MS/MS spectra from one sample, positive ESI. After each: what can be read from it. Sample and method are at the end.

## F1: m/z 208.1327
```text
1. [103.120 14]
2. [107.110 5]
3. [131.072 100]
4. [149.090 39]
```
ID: Ion formula probably C12H18NO2+. A better scan would help confirm this. Observed at 503 s.

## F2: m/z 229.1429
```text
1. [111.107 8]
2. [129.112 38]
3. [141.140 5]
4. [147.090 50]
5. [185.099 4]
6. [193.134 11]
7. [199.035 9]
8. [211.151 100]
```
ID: Ion formula probably C12H21O4+. A better scan would help confirm this. Much of the strong signal is not assigned to this ion. Observed at 503 s.

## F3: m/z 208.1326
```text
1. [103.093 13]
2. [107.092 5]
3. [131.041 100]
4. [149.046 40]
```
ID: Ion formula probably C12H18NO2+. A better scan would help confirm this. Much of the strong signal is not assigned to this ion. Observed at 504 s.

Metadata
Organism or sample type: Homo sapiens
MS platform: LTQ Orbitrap Velos (Thermo Scientific)
Study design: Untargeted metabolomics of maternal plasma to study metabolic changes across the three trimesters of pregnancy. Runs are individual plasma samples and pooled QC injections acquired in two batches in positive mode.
Material: maternal plasma
Title: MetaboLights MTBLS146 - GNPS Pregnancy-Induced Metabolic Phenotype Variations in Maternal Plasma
Tags: Homo sapiens
